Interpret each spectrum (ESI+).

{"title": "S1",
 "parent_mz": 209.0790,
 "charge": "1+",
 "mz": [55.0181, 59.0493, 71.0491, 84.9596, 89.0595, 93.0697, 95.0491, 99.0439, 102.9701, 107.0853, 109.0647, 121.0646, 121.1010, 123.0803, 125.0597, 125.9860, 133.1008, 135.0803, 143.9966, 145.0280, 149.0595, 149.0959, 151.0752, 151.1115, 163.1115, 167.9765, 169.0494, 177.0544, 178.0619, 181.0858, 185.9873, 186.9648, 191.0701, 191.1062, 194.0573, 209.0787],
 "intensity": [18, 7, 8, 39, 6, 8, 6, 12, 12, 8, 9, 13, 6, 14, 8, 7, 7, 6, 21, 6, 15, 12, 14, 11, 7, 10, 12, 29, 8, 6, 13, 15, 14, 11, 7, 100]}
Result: Ion formula probably C9H14NaO4+. This ion alone may not settle the call. It comes off at 100 s.

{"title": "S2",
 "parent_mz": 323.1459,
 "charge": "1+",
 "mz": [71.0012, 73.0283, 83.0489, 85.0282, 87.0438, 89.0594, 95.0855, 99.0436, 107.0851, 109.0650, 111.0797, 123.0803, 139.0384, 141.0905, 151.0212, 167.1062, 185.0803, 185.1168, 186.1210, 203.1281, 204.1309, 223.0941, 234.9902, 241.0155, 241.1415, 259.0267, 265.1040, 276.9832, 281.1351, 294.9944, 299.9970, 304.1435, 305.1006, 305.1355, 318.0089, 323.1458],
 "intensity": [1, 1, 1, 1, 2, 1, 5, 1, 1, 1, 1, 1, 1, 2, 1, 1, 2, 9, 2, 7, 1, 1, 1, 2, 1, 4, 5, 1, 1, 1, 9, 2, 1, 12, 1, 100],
 "assignment": ["", "C3H5O2+", "C5H7O+", "C4H5O2+", "C4H7O2+", "C4H9O2+", "C7H11+", "C5H7O2+", "C8H11+", "C7H9O+", "C7H11O+", "C8H11O+", "C7H7O3+", "C8H13O2+", "", "C10H15O2+", "C9H13O4+", "C10H17O3+", "", "C10H19O4+", "", "C10H16NaO4+", "", "", "C11H22NaO4+ (C4H2O2 lost)", "", "C12H18NaO5+ (C3H6O lost)", "", "C13H22NaO5+ (C2H2O lost)", "", "", "", "", "C15H22NaO5+ (H2O lost)", "", "C15H24NaO6+ (precursor)"]}
Result: C15H24NaO6+; most likely C15H24O6 as [M+Na]+. No structure assigned. A better scan would help confirm this. It comes off at 101 s.

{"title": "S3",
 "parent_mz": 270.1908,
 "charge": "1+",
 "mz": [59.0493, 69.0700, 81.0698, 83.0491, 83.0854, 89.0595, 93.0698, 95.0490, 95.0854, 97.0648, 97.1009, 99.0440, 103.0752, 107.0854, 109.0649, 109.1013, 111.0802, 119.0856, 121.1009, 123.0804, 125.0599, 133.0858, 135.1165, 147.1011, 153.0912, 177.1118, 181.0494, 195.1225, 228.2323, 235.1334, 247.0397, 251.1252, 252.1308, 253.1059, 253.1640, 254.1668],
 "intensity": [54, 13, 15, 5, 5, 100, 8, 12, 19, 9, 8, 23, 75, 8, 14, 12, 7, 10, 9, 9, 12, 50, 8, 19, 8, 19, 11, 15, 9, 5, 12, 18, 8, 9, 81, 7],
 "assignment": ["C3H7O+", "C5H9+", "C6H9+", "C5H7O+", "C6H11+", "C4H9O2+", "C7H9+", "C6H7O+", "C7H11+", "C6H9O+", "C7H13+", "C5H7O2+", "C5H11O2+", "C8H11+", "C7H9O+", "C8H13+", "C7H11O+", "C9H11+", "C9H13+", "C8H11O+", "C7H9O2+", "C6H13O3+", "C10H15+", "C7H15O3+", "C9H13O2+", "C8H17O4+ (C3H11NO2 lost)", "", "C8H19O5+ (C3H9NO lost)", "", "", "", "", "", "", "C11H25O6+ (NH3 lost)", ""]}
Result: Likely 2,5,8,11,14-Pentaoxahexadecan-16-ol, COCCOCCOCCOCCOCCO (C11H24O6, [M+NH4]+). Likely class: Organooxygen compounds. It comes off at 100 s.
Structure candidates for C11H24O6 [M+NH4]+, most likely first: 2,5,8,11,14-Pentaoxahexadecan-16-ol, COCCOCCOCCOCCOCCO, p=86%; not listed, p=14%

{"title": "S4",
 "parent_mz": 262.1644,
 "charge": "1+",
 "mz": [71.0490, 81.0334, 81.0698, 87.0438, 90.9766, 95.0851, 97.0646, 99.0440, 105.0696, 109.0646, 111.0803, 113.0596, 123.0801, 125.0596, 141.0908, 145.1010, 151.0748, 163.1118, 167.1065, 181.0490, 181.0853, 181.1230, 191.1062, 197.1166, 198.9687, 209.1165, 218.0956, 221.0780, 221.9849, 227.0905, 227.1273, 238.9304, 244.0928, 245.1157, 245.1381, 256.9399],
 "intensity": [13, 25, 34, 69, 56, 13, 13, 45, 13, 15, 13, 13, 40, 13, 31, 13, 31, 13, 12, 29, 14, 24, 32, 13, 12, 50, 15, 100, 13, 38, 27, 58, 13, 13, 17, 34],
 "assignment": ["C4H7O+", "C5H5O+", "C6H9+", "C4H7O2+", "", "C7H11+", "C6H9O+", "C5H7O2+", "C8H9+", "C7H9O+", "C7H11O+", "C6H9O2+", "C8H11O+", "C7H9O2+", "C8H13O2+", "C11H13+", "C9H11O2+", "C11H15O+ (CH9NO4 lost)", "C10H15O2+ (C2H9NO3 lost)", "", "C10H13O3+ (C2H11NO2 lost)", "C11H17O2+ (CH7NO3 lost)", "C12H15O2+ (H9NO3 lost)", "C11H17O3+ (CH7NO2 lost)", "", "C12H17O3+ (2 H2O + NH3 lost)", "", "", "", "", "C12H19O4+ (H2O + NH3 lost)", "", "", "", "C12H21O5+ (NH3 lost)", ""]}
Result: C12H24NO5+; most likely C12H20O5 as [M+NH4]+. No structure assigned. It comes off at 101 s.

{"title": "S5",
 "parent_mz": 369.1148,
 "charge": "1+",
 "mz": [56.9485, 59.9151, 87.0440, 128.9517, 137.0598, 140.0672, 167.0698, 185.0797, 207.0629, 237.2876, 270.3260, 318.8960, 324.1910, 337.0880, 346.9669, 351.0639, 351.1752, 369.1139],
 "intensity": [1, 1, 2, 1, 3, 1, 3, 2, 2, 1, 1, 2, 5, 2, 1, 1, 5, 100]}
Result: Ion formula probably C15H22NaO9+. A better scan would help confirm this. It comes off at 101 s.

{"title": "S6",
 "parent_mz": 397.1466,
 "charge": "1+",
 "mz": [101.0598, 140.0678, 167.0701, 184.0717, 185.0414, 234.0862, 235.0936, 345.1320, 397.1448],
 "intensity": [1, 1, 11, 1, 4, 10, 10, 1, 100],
 "assignment": ["C5H9O2+", "", "C9H11O3+", "", "C6H10NaO5+", "C11H15NaO4+•", "C11H16NaO4+", "", "C17H26NaO9+ (precursor)"]}
Result: [M+Na]+ of C17H26O9; a weak lead is Dihydrosyringin, COc1cc(CCCO)cc(OC)c1OC1OC(CO)C(O)C(O)C1O or something close to it. It comes off at 102 s.
Structure candidates for C17H26O9 [M+Na]+, most likely first: Dihydrosyringin, COc1cc(CCCO)cc(OC)c1OC1OC(CO)C(O)C(O)C1O, p=41%; not listed, p=59%

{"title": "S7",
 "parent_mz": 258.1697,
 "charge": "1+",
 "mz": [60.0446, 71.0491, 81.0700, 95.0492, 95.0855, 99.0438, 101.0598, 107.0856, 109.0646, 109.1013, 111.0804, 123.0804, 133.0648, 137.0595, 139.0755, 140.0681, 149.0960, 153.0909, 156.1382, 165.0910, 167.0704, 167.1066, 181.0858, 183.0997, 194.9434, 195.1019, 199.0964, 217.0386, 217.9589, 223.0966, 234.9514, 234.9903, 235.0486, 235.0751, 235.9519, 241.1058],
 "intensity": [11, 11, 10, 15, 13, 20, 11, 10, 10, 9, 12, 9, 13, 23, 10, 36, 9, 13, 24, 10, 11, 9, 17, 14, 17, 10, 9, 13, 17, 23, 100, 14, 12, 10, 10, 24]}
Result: Ion formula probably C13H24NO4+. It comes off at 101 s.

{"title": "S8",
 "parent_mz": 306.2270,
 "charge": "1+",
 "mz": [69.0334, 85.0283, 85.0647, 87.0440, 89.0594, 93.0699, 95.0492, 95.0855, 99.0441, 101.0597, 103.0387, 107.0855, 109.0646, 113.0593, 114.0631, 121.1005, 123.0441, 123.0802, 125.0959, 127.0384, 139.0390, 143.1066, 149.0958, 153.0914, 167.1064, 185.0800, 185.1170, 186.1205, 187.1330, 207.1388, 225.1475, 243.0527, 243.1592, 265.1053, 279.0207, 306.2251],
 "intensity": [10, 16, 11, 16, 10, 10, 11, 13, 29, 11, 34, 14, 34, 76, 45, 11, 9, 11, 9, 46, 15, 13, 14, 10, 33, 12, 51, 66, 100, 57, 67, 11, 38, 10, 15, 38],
 "assignment": ["C4H5O+", "C4H5O2+", "C5H9O+", "C4H7O2+", "C4H9O2+", "C7H9+", "C6H7O+", "C7H11+", "C5H7O2+", "C5H9O2+", "C4H7O3+", "C8H11+", "C7H9O+", "C6H9O2+", "", "C9H13+", "C7H7O2+", "C8H11O+", "C8H13O+", "C6H7O3+", "C7H7O3+", "C8H15O2+", "C10H13O+", "C9H13O2+", "C10H15O2+", "", "", "", "C10H19O3+", "", "C13H21O3+ (C2H11NO2 lost)", "", "C13H23O4+ (C2H9NO lost)", "", "", "C15H32NO5+ (precursor)"]}
Result: C15H32NO5+; most likely C15H28O5 as [M+NH4]+. No structure assigned. A better scan would help confirm this. It comes off at 103 s.

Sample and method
Source given for the study: built environment
Mass spectrometer: Q Exactive
Method: C18 positive ESI Q Exactive Plus
Material: wood surface swab
Extract: 50% ethanol
Surface location: lounge2
Setting: office building
Title: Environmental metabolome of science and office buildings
